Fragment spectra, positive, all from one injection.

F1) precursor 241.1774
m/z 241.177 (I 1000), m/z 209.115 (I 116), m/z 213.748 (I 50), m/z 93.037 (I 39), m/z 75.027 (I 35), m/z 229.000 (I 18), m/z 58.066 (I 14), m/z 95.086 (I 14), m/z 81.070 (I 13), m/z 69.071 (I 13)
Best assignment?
Ion formula probably C12H26NaO3+. The call may need more than this one scan. The spectrum may be mixed. tR 380 s. CE 40.

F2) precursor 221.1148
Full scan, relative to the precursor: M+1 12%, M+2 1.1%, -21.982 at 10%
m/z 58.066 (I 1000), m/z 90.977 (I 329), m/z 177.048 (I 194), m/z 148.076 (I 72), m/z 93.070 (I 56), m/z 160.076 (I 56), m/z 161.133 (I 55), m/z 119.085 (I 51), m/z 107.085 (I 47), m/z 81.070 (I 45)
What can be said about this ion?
Ion formula probably C11H18NaO3+. This ion alone may not settle the call. tR 380 s. CE 40.

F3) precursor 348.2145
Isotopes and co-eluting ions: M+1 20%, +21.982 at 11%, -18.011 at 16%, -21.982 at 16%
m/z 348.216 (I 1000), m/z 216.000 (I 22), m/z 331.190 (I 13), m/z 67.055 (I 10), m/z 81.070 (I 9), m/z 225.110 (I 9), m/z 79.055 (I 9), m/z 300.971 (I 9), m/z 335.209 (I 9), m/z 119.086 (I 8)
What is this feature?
Ion formula probably C18H31NNaO4+. Estimated probability 0.60. tR 380 s. CE 40.
Assigned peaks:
  67.055 C5H7+
  79.055 C6H7+
  81.070 C6H9+
  119.086 C9H11+
  225.110 C10H18NaO4+
  331.190 C18H28NaO4+ (loss of NH3)
  348.216 C18H31NNaO4+ precursor

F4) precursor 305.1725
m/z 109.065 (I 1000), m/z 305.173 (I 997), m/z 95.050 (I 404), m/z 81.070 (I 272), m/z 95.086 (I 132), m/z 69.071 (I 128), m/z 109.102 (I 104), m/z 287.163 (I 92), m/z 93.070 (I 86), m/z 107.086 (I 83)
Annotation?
Ion C16H26NaO4+, likely [M+Na]+ of C16H26O4; structure open. Estimated probability 0.76. The spectrum may be mixed. tR 380 s. CE 40.
Assigned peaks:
  69.071 C5H9+
  81.070 C6H9+
  93.070 C7H9+
  95.050 C6H7O+
  95.086 C7H11+
  107.086 C8H11+
  109.065 C7H9O+
  109.102 C8H13+
  287.163 C16H24NaO3+ (loss of H2O)
  305.173 C16H26NaO4+ precursor

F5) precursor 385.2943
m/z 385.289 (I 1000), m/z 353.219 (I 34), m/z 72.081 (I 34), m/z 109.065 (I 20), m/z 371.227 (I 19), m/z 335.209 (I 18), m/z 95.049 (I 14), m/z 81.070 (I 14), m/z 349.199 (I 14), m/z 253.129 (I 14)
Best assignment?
Low-mass fragments fit 109.065 C7H9O+, 95.049 C6H7O+, 81.070 C6H9+, 72.081 C4H10N+. The spectrum may be mixed. tR 380 s. CE 40.

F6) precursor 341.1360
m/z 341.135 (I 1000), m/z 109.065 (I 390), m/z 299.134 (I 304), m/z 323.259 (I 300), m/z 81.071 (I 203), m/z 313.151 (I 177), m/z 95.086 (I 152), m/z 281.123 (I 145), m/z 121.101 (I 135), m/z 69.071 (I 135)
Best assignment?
Low-mass fragments fit 121.101 C9H13+, 109.065 C7H9O+, 95.086 C7H11+, 81.071 C6H9+, 69.071 C5H9+. The spectrum may be mixed. tR 380 s. CE 40.

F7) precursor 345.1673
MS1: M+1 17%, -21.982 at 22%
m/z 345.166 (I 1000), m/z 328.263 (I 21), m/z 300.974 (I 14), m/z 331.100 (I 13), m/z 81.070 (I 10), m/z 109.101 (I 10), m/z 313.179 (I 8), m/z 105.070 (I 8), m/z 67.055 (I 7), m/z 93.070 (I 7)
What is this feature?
Low-mass fragments fit 109.101 C8H13+, 105.070 C8H9+, 93.070 C7H9+, 81.070 C6H9+, 67.055 C5H7+. tR 381 s. CE 40.

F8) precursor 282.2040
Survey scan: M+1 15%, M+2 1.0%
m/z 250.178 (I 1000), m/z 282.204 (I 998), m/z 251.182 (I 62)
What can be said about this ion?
Ranked ion formulas (unconfirmed): C14H29NNaO3+ (score 0.09, explains 76%). Neutral losses: CH4O to 250.178. tR 381 s. CE 40.

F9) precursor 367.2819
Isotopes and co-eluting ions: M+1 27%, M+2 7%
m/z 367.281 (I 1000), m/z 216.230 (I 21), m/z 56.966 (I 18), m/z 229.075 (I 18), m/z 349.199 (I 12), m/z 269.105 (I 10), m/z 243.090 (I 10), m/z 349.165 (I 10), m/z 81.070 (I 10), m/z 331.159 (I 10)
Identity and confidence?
Ion formula probably C20H40NaO4+. This ion alone may not settle the call. tR 381 s. CE 40.

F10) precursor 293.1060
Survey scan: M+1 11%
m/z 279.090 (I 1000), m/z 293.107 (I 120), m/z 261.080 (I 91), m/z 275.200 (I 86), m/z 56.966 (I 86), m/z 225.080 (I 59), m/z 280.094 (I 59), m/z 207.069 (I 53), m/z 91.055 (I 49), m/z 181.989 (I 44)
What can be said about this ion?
Likely metal adduct ion. Estimated probability 0.56. tR 381 s. CE 40.

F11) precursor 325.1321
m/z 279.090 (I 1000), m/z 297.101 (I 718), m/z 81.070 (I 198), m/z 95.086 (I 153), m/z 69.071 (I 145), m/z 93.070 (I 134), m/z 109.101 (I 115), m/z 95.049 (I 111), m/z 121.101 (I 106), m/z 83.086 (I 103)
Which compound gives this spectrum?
Ranked ion formulas (unconfirmed): C13H25O7S+ (score 0.60, explains 92%). The first would be C13H24O7S as [M+H]+. Under C13H25O7S+: assigned ions: 297.101 C11H21O7S+, 279.090 C11H19O6S+, 121.101 C9H13+, 109.101 C8H13+, 95.086 C7H11+, 95.049 C6H7O+, 93.070 C7H9+, 83.086 C6H11+, 81.070 C6H9+, 69.071 C5H9+. Neutral losses: C2H4 to 297.101, C2H6O to 279.090. The spectrum may be mixed. tR 381 s. CE 40.

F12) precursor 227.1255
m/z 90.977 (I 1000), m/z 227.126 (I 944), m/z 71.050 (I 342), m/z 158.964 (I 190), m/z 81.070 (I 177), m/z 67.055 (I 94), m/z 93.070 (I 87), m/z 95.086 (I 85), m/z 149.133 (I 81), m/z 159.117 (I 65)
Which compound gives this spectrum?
Ion formula probably C10H20NaO4+. This ion alone may not settle the call. The spectrum may be mixed. tR 381 s. CE 40.

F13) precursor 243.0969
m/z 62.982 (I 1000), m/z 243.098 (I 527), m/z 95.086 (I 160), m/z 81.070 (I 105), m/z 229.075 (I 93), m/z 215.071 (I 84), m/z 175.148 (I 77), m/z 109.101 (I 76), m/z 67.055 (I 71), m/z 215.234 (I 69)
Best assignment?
Low-mass fragments fit 81.070 C6H9+, 67.055 C5H7+. The spectrum may be mixed. tR 381 s. CE 40.

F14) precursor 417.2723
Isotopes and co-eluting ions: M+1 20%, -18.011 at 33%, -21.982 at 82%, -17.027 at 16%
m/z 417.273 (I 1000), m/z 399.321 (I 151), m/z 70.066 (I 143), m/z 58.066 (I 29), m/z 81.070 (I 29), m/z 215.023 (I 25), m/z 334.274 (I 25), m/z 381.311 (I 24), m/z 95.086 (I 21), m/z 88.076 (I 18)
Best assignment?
Ion C22H38N2NaO4+, likely [M+Na]+ of C22H38N2O4; structure open. This ion alone may not settle the call. Estimated probability 0.78. tR 381 s. CE 40.
Assigned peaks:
  58.066 C3H8N+
  70.066 C4H8N+
  81.070 C6H9+
  88.076 C4H10NO+
  95.086 C7H11+
  417.273 C22H38N2NaO4+ precursor

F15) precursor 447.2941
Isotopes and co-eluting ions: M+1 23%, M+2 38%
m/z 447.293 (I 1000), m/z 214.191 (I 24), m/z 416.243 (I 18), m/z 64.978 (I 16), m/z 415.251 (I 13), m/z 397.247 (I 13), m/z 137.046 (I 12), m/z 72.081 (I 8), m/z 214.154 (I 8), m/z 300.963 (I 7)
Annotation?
Low-mass fragments fit 137.046 C5H5N4O+, 72.081 C4H10N+. tR 382 s. CE 40.

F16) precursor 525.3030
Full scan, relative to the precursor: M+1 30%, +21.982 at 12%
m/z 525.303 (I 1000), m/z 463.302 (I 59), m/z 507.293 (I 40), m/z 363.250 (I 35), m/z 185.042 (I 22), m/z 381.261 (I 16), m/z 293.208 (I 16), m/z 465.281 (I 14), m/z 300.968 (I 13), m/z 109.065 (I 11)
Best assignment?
Composition C26H46NaO9+; not identified further. This scan alone may not settle the call. tR 382 s. CE 40.

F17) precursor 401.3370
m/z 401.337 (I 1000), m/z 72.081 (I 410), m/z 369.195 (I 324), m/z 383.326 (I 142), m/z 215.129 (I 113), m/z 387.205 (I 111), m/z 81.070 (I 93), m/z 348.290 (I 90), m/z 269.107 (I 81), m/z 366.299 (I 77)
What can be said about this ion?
Ion C22H45N2O4+, likely [M+H]+ of C22H44N2O4; structure open. This scan alone may not settle the call. Estimated probability 0.90. The spectrum may be mixed. tR 382 s. CE 40.
Assigned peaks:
  72.081 C4H10N+
  81.070 C6H9+
  215.129 C11H19O4+
  348.290 C22H38NO2+ (loss of 2 H2O + NH3)
  401.337 C22H45N2O4+ precursor

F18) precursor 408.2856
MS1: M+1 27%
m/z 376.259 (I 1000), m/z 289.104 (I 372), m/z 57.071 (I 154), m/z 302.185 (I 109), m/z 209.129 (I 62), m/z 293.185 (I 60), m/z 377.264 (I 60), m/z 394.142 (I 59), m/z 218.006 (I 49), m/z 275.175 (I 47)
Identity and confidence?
Ion formula probably C22H38N3O4+. Estimated probability 0.51. tR 383 s. CE 40.
Assigned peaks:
  57.071 C4H9+
  209.129 C11H17N2O2+
  275.175 C16H23N2O2+
  376.259 C21H34N3O3+ (loss of CH4O)

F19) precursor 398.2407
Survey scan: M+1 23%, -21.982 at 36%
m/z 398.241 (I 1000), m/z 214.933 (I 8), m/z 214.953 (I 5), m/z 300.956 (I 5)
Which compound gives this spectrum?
Composition C21H33N3NaO3+; not identified further. This ion alone may not settle the call. tR 383 s. CE 40.

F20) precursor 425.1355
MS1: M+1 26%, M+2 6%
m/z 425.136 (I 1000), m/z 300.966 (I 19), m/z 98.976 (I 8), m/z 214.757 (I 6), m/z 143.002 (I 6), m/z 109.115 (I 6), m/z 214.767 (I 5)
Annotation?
Composition C22H26KO6+; not identified further. This ion alone may not settle the call. tR 383 s. CE 40.

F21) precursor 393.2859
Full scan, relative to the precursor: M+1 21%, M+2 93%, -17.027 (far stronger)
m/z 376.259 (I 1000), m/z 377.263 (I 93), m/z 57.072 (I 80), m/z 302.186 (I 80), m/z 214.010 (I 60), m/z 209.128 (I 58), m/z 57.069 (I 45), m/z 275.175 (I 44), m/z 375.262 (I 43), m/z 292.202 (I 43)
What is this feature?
Tentatively CC(C)(C)C(=O)Nc1cc(NC(=O)C(C)(C)C)cc(NC(=O)C(C)(C)C)c1 (C21H33N3O3, [M+NH4]+). Class: Benzene and substituted derivatives. Estimated probability 0.65. tR 383 s. CE 40.
Assigned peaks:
  209.128 C11H17N2O2+
  275.175 C16H23N2O2+
  292.202 C16H26N3O2+
  376.259 C21H34N3O3+ (loss of NH3)
Possible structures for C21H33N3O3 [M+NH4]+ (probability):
  CC(C)(C)C(=O)Nc1cc(NC(=O)C(C)(C)C)cc(NC(=O)C(C)(C)C)c1 65%
  N-[3,5-bis(2-methylbutanoylamino)phenyl]-2-methylbutanamide, CCC(C)C(=O)Nc1cc(NC(=O)C(C)CC)cc(NC(=O)C(C)CC)c1 5%
  not listed 30%

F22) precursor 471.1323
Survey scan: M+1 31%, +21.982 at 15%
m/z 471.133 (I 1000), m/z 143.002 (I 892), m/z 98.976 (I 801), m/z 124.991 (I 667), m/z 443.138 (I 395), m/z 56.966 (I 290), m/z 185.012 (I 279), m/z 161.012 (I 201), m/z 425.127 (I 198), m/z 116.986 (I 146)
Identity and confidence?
Neutral losses: CO to 443.138, CH2O2 to 425.127. tR 383 s. CE 40.

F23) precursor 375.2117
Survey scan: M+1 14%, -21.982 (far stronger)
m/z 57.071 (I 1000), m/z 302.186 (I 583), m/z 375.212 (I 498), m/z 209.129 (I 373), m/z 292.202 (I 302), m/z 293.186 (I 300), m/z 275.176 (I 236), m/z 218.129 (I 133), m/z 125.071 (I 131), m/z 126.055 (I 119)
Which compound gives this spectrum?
Low-mass fragments fit 126.055 C6H8NO2+, 125.071 C6H9N2O+, 57.071 C4H9+. tR 383 s. CE 40.

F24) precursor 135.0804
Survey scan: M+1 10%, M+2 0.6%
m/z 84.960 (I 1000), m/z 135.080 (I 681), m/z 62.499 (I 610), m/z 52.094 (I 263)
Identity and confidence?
Ion formula probably C9H11O+. This scan alone may not settle the call. Much of the strong signal is not assigned to this ion. tR 384 s. CE 40.

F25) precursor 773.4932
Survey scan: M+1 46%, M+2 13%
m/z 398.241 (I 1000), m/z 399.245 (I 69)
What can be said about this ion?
Tentatively CC(C)(C)C(=O)Nc1cc(NC(=O)C(C)(C)C)cc(NC(=O)C(C)(C)C)c1 (C21H33N3O3, [2M+Na]+). This ion alone may not settle the call. Estimated probability 0.60. tR 384 s. CE 40.

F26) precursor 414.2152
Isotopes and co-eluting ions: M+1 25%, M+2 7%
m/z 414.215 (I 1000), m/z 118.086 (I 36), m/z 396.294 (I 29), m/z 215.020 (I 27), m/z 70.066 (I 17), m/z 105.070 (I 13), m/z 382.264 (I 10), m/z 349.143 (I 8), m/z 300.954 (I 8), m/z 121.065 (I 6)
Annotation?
Composition C21H33KN3O3+; not identified further. This ion alone may not settle the call. tR 384 s. CE 40.

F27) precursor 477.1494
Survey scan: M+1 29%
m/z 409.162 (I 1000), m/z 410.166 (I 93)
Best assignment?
Ranked ion formulas (unconfirmed): C23H26FN2O6S+ (score 0.16, explains 81%). tR 384 s. CE 40.

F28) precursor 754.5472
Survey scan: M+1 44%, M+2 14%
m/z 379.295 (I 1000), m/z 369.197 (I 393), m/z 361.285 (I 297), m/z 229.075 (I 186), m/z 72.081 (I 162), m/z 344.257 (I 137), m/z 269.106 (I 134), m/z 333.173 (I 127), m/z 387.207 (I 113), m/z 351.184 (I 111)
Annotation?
Low-mass fragments fit 72.081 C4H10N+. tR 384 s. CE 40.

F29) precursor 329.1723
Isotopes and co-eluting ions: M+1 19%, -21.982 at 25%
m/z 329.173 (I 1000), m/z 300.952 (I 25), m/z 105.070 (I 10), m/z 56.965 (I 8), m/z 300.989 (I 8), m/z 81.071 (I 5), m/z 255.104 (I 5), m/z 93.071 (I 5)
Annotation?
Low-mass fragments fit 105.070 C8H9+, 93.071 C7H9+, 81.071 C6H9+. tR 384 s. CE 40.

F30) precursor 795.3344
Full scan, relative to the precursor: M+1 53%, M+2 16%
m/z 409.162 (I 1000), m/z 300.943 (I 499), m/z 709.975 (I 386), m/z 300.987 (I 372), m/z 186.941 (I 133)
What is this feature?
Composition C44H52NaO12+; not identified further. This ion alone may not settle the call. tR 384 s. CE 40.

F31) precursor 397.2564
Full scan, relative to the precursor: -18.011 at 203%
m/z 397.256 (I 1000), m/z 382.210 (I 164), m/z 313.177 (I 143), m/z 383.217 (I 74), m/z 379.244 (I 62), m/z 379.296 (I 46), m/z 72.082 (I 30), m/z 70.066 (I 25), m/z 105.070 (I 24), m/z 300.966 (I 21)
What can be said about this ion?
Low-mass fragments fit 105.070 C8H9+, 72.082 C4H10N+, 70.066 C4H8N+. Often a marker: 70.066 (proline immonium); isomers are possible. tR 384 s. CE 40.

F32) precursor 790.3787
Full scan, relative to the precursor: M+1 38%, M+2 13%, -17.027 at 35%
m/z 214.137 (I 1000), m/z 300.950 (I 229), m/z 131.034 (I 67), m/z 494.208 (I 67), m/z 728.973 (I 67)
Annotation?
Composition C44H56NO12+; not identified further. This ion alone may not settle the call. tR 384 s. CE 40.

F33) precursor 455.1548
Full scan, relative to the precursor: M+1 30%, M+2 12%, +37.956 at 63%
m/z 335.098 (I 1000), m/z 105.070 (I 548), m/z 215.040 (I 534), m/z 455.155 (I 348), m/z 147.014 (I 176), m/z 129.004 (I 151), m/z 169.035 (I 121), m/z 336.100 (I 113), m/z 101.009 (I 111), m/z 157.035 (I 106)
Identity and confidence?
Low-mass fragments fit 105.070 C8H9+. tR 384 s. CE 40.

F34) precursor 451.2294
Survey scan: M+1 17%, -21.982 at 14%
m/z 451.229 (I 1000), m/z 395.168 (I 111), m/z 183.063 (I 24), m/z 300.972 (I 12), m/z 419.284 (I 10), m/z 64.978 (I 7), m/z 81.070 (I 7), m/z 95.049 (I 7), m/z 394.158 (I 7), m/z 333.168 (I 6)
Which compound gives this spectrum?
Ranked ion formulas (unconfirmed): C22H36NaO8+ (score 0.46, explains 66%). Neutral losses: C4H8 to 395.168. Low-mass fragments fit 95.049 C6H7O+, 81.070 C6H9+. tR 385 s. CE 40.

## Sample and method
Sample origin: Triticum aestivum
Acquired on: Thermo Q Exactive HF-X Orbitrap
Run details: material: grain; method: positive polarity, C18; extract: 80% methanol; strain: Zhoumai 22; sample source: wheat grains; cultivar: ZM22
Dataset: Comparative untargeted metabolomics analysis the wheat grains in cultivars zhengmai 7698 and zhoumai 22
